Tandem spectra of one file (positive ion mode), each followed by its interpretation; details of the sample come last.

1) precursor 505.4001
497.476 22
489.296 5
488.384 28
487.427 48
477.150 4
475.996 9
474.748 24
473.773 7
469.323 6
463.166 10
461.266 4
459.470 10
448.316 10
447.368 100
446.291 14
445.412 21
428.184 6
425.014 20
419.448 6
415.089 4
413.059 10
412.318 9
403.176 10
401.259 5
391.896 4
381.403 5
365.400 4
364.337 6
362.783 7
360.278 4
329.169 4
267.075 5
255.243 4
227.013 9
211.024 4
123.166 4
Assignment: Best ion formula, uncertain: C30H53N2O4+. This scan alone may not settle the call. RT = 1234 s

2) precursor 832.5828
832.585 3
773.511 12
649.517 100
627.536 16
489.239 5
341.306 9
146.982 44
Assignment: Tentatively the lipid PC 38:4 (C46H84NO8P, [M+Na]+). RT = 1233 s.
Assigned peaks: m/z 832.585 C46H84NNaO8P+ precursor | m/z 773.511 C43H75NaO8P+ (loss of C3H9N) | m/z 489.239 C25H39NaO6P+ | m/z 341.306 C21H41O3+ | m/z 146.982 C2H5NaO4P+

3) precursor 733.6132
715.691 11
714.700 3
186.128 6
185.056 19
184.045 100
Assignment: Best ion formula, uncertain: C42H86O7P+. This scan alone may not settle the call. RT = 1212 s

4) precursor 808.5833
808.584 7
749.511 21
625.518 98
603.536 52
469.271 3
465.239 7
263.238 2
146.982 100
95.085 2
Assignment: Best ion formula, uncertain: C44H84NNaO8P+. RT = 1246 s.
Assigned peaks: m/z 808.584 C44H84NNaO8P+ precursor | m/z 749.511 C41H75NaO8P+ (loss of C3H9N) | m/z 465.239 C23H39NaO6P+ | m/z 146.982 C2H5NaO4P+

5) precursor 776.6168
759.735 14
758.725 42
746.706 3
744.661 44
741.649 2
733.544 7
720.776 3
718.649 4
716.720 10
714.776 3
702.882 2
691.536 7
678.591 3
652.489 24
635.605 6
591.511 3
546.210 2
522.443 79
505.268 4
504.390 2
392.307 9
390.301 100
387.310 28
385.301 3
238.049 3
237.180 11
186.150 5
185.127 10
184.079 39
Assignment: Best ion formula, uncertain: C43H87NO8P+. RT = 1259 s.
Assigned peaks: m/z 652.489 C34H71NO8P+ | m/z 390.301 C24H40NO3+ | m/z 387.310 C22H43O5+ | m/z 186.150 C10H20NO2+

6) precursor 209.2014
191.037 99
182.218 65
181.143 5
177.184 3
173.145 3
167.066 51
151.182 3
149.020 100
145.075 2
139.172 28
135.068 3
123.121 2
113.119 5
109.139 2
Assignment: The ion is C13H25N2+. This scan alone may not settle the call. Some main peaks are unassigned, so the spectrum may be mixed. RT = 1254 s

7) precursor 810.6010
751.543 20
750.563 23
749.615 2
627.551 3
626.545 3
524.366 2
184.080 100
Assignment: Best ion formula, uncertain: C46H85NO8P+. This scan alone may not settle the call. RT = 1227 s

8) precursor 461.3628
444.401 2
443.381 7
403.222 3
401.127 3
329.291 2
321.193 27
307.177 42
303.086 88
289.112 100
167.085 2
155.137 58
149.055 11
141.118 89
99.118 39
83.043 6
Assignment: The ion is C29H49O4+. This scan alone may not settle the call. Some main peaks are unassigned, so the spectrum may be mixed. RT = 1253 s

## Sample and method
Sample origin: Homo sapiens
Acquired on: LTQ Velos ETD
Clinical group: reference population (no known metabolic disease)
Material: cerebrospinal fluid
Method: lipidomics LC-MS/MS positive mode
Study: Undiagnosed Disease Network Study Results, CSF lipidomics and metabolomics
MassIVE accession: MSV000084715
